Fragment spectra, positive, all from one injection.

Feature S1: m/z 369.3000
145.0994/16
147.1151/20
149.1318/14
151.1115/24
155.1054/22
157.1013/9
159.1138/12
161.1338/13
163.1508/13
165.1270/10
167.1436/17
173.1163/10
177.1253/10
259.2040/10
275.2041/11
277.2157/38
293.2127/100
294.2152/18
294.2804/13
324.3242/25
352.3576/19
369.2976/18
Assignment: Fragments: 173.1163 C9H17O3+, 167.1436 C11H19O+, 157.1013 C12H13+, 155.1054 C9H15O2+. Ion formula probably C22H41O4+. Much of the strong signal is not assigned to this ion. Retention time: 253 s.

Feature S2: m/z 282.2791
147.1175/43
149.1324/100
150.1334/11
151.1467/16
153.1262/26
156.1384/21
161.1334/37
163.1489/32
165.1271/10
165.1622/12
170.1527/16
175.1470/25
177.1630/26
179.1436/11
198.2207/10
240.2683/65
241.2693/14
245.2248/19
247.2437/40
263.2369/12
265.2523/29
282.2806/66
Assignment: Neutral losses: NH3 to 265.2523, C2H2O to 240.2683. Fragments with one fitting formula: 156.1384 C9H18NO+. Retention time: 254 s.

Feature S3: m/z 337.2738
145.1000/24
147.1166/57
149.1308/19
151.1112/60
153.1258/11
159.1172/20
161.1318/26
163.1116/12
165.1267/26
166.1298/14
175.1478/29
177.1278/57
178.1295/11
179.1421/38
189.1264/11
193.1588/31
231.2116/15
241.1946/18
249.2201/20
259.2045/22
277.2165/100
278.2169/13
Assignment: Main product ions: 193.1588 C13H21O+, 179.1421 C12H19O+, 177.1278 C12H17O+. Likely formula C21H36O3 ([M+H]+, ion C21H37O3+). Estimated probability 0.82. Retention time: 255 s.

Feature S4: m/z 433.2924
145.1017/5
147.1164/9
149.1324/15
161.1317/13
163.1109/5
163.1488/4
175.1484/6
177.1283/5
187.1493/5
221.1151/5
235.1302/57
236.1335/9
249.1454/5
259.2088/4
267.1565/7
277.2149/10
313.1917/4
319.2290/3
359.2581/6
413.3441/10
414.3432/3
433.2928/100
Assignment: Likely formula C24H42O5 ([M+Na]+, ion C24H42NaO5+). Another ion of the same compound would help confirm this. Estimated probability 0.73. Retention time: 255 s.

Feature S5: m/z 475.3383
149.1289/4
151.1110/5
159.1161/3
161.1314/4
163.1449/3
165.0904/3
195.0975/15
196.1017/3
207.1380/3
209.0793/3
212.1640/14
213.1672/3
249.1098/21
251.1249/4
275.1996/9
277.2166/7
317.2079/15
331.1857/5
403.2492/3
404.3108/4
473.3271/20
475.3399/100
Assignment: No annotation. Retention time: 257 s.

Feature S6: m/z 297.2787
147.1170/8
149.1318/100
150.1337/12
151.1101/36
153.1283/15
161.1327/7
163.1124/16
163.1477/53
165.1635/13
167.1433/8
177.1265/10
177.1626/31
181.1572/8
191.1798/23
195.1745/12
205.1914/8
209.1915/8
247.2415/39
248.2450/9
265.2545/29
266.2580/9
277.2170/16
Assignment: Likely formula C19H36O2 ([M+H]+, ion C19H37O2+). A better scan would help confirm this. Estimated probability 0.87. Retention time: 257 s.

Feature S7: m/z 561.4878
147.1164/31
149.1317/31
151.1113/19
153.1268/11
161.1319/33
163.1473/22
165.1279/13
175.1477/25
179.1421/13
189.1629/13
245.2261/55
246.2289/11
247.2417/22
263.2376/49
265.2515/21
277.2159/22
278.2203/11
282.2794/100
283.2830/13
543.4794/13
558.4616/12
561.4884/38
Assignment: Fragments: 263.2376 C18H31O+, 247.2417 C18H31+, 245.2261 C18H29+. Composition C36H65O4+; not identified further. Estimated probability 0.99. Retention time: 258 s.

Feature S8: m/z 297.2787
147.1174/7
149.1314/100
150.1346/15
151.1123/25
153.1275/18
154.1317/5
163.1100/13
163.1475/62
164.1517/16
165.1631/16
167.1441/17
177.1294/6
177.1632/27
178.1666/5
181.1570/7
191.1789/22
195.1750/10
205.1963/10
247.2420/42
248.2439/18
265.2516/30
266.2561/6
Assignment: Likely formula C19H36O2 ([M+H]+, ion C19H37O2+). A better scan would help confirm this. Estimated probability 0.87. Retention time: 260 s.

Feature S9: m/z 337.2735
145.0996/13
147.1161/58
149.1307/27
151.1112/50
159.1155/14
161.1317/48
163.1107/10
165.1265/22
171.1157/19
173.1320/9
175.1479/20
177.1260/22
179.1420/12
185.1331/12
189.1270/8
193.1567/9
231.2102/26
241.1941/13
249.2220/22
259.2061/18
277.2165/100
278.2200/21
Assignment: Main product ions: 259.2061 C18H27O+, 249.2220 C17H29O+, 231.2102 C17H27+, 171.1157 C13H15+. Likely formula C21H36O3 ([M+H]+, ion C21H37O3+). Class: Fatty Acyls. Estimated probability 0.83. Retention time: 261 s.

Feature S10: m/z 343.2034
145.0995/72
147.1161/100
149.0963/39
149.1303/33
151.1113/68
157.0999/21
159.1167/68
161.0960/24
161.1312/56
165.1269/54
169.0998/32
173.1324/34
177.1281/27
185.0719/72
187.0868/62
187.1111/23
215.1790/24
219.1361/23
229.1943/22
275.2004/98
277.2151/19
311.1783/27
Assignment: Fragments with one fitting formula: 173.1324 C13H17+, 149.0963 C10H13O+. Retention time: 262 s.

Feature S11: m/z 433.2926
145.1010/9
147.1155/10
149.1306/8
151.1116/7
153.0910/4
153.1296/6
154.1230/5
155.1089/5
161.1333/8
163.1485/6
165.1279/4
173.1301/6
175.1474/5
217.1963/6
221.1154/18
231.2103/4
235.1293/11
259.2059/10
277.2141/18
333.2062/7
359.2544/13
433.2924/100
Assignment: Main product ions: 359.2544 C21H36NaO3+, 259.2059 C18H27O+, 235.1293 C12H20NaO3+, 231.2103 C17H27+, 221.1154 C11H18NaO3+, 153.0910 C9H13O2+. Ion formula probably C24H42NaO5+. Estimated probability 0.59. Retention time: 262 s.

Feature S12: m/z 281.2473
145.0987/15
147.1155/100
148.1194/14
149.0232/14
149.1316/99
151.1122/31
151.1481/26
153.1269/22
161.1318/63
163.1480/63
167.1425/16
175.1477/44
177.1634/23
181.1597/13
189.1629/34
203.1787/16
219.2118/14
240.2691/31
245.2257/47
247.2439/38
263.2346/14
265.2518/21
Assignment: Fragments: 245.2257 C18H29+, 177.1634 C13H21+, 151.1481 C11H19+. Likely formula C18H32O2 ([M+H]+, ion C18H33O2+). Retention time: 264 s.

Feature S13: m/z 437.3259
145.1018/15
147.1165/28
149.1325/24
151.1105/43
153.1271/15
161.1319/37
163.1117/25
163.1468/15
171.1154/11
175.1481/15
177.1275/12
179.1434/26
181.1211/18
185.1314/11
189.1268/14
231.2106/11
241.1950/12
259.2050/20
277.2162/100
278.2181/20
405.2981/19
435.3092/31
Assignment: Main product ions: 405.2981 C25H41O4+, 259.2050 C18H27O+, 189.1268 C13H17O+, 181.1211 C11H17O2+, 179.1434 C12H19O+, 177.1275 C12H17O+. Ion formula probably C26H45O5+. Estimated probability 0.68. Retention time: 267 s.
Structure candidates for C26H44O5 [M+H]+, most likely first: Xestin A, CC=CC=CCCCCCCCCCCCCCC1(OC)C=CC(CC(=O)OC)OO1 38%; something else 62%

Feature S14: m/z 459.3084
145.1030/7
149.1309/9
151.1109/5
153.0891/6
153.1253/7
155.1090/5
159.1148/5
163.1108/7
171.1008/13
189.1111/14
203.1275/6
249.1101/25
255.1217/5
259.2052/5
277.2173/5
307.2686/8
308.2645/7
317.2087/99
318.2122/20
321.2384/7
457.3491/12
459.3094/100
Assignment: Ion formula probably C26H44NaO5+. Estimated probability 0.59. Retention time: 267 s.

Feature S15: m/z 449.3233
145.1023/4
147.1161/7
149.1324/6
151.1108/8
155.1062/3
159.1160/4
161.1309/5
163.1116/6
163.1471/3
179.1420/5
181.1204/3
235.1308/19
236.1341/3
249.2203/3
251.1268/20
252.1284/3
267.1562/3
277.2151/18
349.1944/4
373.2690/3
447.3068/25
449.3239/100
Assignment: Unassigned. Retention time: 270 s.

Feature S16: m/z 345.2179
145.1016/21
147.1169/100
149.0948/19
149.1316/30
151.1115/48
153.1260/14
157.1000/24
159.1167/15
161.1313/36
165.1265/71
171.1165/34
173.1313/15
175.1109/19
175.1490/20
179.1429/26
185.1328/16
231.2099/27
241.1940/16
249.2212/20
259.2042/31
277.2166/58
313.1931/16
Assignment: Formula candidates: C20H29N2O3+ (score 0.39, explains 75%). Fragments with one fitting formula: 171.1165 C13H15+. Retention time: 270 s.

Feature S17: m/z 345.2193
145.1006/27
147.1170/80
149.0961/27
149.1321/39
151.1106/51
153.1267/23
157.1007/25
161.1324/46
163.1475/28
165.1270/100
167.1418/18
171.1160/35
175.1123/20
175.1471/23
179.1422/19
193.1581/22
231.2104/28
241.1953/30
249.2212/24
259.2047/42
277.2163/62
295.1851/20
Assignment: Formula candidates: C18H34O4P+ (score 0.13, explains 90%). Fragments with one fitting formula: 171.1160 C13H15+, 157.1007 C12H13+, 149.0961 C10H13O+. Retention time: 273 s.

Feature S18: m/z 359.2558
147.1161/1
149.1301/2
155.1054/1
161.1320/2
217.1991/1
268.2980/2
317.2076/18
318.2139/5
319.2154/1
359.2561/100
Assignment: Fragment formulas: 317.2076 C18H30NaO3+, 155.1054 C9H15O2+. Likely formula C21H36O3 ([M+Na]+, ion C21H36NaO3+). Estimated probability 0.89. Retention time: 274 s.

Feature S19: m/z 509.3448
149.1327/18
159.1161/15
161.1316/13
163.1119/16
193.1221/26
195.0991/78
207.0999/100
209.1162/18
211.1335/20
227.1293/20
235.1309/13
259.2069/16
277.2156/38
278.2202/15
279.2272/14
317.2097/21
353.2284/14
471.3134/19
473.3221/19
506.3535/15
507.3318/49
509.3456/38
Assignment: Neutral losses: 2 H2O to 473.3221. Retention time: 276 s.

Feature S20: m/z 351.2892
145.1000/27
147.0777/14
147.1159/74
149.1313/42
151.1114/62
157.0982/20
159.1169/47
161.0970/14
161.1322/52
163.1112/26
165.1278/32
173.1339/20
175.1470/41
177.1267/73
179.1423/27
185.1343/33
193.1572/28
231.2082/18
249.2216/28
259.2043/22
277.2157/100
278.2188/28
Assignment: Ion formula probably C22H39O3+. Estimated probability 0.84. Retention time: 278 s.

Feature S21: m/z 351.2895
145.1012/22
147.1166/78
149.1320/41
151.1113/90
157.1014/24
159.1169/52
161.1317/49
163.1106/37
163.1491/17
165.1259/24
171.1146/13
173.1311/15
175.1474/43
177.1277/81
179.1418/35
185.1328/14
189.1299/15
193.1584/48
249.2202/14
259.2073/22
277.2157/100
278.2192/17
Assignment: Fragment formulas: 193.1584 C13H21O+, 177.1277 C12H17O+. Ion formula probably C22H39O3+. Estimated probability 0.84. Retention time: 280 s.

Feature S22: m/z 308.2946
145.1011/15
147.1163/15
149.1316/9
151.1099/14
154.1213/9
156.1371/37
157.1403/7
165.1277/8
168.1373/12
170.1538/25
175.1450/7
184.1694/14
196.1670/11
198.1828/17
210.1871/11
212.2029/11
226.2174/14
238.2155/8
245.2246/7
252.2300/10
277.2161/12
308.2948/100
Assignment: Fragments with one fitting formula: 170.1538 C10H20NO+. Retention time: 281 s.

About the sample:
MS platform: maXis
Preparation in this study: Chemically synthesized acyl ester mixtures; LC-MS/MS on Bruker maXis HD Q-ToF, Kinetex polar C18 column, water/acetonitrile with 0.1% formic acid gradient, positive mode.
Study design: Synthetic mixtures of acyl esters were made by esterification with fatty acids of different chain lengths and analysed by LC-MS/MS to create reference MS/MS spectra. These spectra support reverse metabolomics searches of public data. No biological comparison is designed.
This injection: material: synthetic acyl ester mixture with fatty acid C18:2; run type: standard; method: LC-MS/MS, maXis Q-ToF, positive mode
Data set: Synthetic mixtures of acyl esters
Keywords: acyl esters, lipid
Accession: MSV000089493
